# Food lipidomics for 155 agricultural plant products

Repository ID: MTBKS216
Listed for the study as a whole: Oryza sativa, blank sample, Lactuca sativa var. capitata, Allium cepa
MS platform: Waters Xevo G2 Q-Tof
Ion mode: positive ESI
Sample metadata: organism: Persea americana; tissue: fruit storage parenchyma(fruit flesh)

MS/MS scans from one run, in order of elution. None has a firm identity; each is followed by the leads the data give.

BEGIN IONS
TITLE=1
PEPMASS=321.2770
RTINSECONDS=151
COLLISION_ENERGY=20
105.0693 79 C8H9+
107.0791 24
107.0857 100 C8H11+
109.0917 50
109.1008 88 C8H13+
113.0610 58
119.0808 27
119.0893 38
121.1007 92
123.1195 59
133.1046 55
135.1159 49
147.1234 20
149.1378 30
END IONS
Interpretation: Ion formula probably C21H37O2+. Possibly formed in the source.

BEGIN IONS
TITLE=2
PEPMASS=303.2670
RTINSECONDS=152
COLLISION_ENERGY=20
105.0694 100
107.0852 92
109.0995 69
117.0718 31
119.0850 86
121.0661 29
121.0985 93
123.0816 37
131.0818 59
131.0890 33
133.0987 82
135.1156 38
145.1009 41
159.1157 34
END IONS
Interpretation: Ion formula probably C21H35O+. Possibly formed in the source. Much of the strong signal is not assigned to this ion.

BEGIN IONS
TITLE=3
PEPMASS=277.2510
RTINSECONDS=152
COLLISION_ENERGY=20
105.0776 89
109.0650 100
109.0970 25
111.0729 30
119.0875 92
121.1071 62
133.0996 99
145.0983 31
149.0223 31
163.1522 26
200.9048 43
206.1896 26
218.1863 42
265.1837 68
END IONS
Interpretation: Ion formula probably C19H33O+. Much of the strong signal is not assigned to this ion.

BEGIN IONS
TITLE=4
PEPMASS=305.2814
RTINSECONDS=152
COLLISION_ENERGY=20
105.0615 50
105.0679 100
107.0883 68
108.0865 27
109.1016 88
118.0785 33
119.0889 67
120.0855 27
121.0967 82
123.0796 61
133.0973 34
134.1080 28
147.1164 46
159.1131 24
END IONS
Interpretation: Ion formula probably C21H37O+. This scan alone may not settle the call. Much of the strong signal is not assigned to this ion.

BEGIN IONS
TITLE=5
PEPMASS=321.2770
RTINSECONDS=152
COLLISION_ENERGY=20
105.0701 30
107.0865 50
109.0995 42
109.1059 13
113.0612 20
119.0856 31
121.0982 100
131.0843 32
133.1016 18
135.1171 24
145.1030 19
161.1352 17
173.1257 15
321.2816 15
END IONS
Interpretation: Ion formula probably C21H37O2+. Possibly formed in the source.

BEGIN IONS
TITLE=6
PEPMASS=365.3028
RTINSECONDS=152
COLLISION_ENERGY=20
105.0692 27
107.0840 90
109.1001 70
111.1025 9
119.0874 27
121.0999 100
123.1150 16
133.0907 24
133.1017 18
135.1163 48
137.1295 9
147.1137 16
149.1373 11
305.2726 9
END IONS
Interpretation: Ion formula probably C23H41O3+. This scan alone may not settle the call.

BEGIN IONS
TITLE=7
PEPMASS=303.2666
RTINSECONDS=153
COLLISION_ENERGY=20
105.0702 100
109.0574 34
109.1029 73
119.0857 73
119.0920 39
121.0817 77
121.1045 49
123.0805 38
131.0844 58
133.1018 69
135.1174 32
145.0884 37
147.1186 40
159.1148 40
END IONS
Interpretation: Ion formula probably C21H35O+. Much of the strong signal is not assigned to this ion.

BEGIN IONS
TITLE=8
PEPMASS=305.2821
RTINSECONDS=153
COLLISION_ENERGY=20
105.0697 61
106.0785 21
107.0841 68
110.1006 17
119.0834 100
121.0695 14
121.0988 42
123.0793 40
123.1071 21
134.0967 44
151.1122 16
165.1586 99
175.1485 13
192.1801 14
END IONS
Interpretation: Ion formula probably C21H37O+. Much of the strong signal is not assigned to this ion.

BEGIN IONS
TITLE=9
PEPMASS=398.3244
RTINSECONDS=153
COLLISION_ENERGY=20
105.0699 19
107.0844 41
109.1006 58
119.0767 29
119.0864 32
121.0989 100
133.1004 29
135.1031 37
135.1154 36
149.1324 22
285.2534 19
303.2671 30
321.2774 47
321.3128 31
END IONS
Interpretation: Ion formula probably C23H44NO4+. This scan alone may not settle the call.

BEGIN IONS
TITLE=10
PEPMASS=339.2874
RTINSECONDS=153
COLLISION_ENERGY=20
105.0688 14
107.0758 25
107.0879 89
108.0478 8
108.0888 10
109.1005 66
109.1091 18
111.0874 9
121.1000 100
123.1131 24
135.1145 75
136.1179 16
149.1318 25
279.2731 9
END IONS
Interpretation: Ion formula probably C21H39O3+. This scan alone may not settle the call. Much of the strong signal is not assigned to this ion.

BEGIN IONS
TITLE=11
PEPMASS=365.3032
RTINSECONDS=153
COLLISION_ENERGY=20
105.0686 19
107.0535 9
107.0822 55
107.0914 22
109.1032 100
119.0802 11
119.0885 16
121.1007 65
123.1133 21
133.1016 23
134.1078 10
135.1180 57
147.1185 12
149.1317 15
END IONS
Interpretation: Ion formula probably C23H41O3+. This scan alone may not settle the call. Much of the strong signal is not assigned to this ion.

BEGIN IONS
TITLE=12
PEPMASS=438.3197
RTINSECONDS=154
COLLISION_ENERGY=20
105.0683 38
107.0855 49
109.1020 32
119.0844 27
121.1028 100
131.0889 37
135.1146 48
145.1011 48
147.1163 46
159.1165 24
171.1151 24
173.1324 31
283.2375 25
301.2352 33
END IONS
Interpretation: Ion formula probably C25H44NO5+. This scan alone may not settle the call.

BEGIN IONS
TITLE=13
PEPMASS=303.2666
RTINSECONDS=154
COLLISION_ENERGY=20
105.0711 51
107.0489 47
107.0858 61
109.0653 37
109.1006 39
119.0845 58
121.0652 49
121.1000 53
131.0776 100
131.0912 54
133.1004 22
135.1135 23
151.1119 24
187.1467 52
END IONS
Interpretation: Ion formula probably C21H35O+.

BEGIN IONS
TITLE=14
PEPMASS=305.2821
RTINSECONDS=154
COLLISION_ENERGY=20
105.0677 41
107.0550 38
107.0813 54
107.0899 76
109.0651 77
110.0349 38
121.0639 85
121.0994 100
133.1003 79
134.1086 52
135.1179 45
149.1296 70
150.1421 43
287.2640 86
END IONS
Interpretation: Ion formula probably C21H37O+. This scan alone may not settle the call. Much of the strong signal is not assigned to this ion.

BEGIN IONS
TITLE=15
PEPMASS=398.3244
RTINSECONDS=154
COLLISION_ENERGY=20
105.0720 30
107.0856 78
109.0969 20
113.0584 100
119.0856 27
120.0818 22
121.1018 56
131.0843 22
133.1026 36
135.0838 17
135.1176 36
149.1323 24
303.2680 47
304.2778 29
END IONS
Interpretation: Ion formula probably C23H44NO4+.

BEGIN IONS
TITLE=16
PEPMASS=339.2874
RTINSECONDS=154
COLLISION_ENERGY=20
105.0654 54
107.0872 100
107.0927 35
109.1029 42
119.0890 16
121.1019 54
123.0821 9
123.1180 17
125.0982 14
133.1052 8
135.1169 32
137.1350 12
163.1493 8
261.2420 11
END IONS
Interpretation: Ion formula probably C21H39O3+. This scan alone may not settle the call. Much of the strong signal is not assigned to this ion.

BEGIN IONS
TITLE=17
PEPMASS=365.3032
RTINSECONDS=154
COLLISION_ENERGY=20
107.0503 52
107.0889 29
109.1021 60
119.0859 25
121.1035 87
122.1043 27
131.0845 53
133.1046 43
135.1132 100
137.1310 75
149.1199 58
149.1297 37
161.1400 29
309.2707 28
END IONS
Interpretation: Ion formula probably C23H41O3+. Much of the strong signal is not assigned to this ion.

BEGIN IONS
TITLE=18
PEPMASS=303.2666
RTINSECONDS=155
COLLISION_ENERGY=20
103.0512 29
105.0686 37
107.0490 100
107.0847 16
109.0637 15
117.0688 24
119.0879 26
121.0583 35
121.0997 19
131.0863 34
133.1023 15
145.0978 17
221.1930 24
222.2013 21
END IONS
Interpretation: Ion formula probably C21H35O+.

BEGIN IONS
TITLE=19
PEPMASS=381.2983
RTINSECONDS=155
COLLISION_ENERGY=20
105.0698 8 C8H9+
107.0496 8 C7H7O+
107.0832 6
109.1011 5 C8H13+
113.0592 100 C6H9O2+
114.0622 8
119.0850 5 C9H11+
121.1021 8
131.0870 5
135.1142 6
145.1015 4
221.1917 6
239.1990 4
303.2719 5
END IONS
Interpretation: Ion formula probably C23H41O4+. This ion alone may not settle the call.

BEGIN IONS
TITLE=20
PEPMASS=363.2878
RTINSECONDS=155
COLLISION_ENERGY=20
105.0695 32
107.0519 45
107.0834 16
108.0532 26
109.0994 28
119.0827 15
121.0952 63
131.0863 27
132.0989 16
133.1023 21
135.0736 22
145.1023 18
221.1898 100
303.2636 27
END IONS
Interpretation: Ion formula probably C23H39O3+. Much of the strong signal is not assigned to this ion.

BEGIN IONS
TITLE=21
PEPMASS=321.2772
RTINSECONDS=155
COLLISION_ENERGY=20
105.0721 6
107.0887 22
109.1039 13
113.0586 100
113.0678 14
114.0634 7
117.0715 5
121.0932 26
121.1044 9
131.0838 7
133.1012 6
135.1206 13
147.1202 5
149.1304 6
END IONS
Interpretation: Composition C21H37O2+; not identified further. This scan alone may not settle the call.

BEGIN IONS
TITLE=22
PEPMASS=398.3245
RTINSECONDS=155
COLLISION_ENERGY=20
105.0650 7
107.0482 6 C7H7O+
107.0861 6 C8H11+
109.1005 10 C8H13+
113.0601 100 C6H9O2+
114.0640 5
117.0678 5
121.1008 12
133.1019 10 C10H13+
135.0959 7
135.1212 8
221.1904 6 C15H25O+
303.2691 31 C21H35O+ (C2H9NO3 lost)
321.2872 6
END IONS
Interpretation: C23H44NO4+; most likely C23H40O4 as [M+NH4]+. No structure assigned.

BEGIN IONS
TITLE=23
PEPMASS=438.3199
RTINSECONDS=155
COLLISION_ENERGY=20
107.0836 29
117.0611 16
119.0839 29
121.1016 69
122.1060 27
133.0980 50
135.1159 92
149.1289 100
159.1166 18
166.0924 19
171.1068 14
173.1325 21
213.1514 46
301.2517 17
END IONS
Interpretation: Ion formula probably C25H44NO5+. Much of the strong signal is not assigned to this ion.

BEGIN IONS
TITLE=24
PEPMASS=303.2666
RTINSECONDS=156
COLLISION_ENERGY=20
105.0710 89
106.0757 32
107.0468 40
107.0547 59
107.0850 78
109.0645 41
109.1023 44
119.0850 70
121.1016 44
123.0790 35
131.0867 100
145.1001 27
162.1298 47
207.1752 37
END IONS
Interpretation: Ion formula probably C21H35O+. Possibly formed in the source.

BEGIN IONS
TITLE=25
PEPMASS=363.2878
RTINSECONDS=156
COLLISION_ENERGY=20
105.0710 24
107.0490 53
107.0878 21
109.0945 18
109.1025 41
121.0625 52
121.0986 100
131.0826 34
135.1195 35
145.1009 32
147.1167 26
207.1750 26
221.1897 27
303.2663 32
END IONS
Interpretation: Ion formula probably C23H39O3+. Much of the strong signal is not assigned to this ion.

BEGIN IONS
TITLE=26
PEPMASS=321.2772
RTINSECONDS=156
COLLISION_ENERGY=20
105.0713 3
105.0788 3
107.0834 3
107.0891 3
109.0597 5
109.1000 7
109.1050 3
113.0590 100 C6H9O2+
114.0638 8
119.0857 2
121.1008 8
135.1143 6
145.1006 3
149.1341 3
END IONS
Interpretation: Composition C21H37O2+; not identified further. This scan alone may not settle the call.
Structure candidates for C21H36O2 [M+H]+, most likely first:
  pregnanediol, CC(O)C1CCC2C3CCC4CC(O)CCC4(C)C3CCC12C (0.30)
  COC1CC2(C)C(CCC3C4CCC(C)C4(C)CCC32)CC1O (0.10)
  CCC1CCC2C3CCC4CCCC(O)(O)C4(C)C3CCC12C (0.04)
  not listed (0.56)

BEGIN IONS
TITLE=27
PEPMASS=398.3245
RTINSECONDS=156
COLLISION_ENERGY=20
105.0701 9 C8H9+
107.0517 11
107.0848 8 C8H11+
109.1007 8 C8H13+
113.0591 100 C6H9O2+
114.0635 8
119.0839 9
121.0989 16
131.0845 9 C10H11+
135.1133 8
221.1900 8 C15H25O+
285.2561 7 C21H33+
303.2563 15 C20H33NO+•
303.2693 16 C21H35O+ (C2H9NO3 lost)
END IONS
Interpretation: C23H44NO4+; most likely C23H40O4 as [M+NH4]+. No structure assigned.

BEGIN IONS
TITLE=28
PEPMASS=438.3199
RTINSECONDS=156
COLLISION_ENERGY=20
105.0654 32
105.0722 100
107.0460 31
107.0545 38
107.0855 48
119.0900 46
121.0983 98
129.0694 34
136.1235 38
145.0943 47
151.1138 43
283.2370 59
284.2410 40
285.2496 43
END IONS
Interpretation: Ion formula probably C25H44NO5+. Much of the strong signal is not assigned to this ion.

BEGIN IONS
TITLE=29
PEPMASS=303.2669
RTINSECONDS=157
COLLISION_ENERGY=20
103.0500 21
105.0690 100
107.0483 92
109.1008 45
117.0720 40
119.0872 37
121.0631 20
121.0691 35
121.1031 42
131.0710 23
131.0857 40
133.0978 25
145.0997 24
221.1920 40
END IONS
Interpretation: Ion formula probably C21H35O+. Possibly formed in the source. Much of the strong signal is not assigned to this ion.
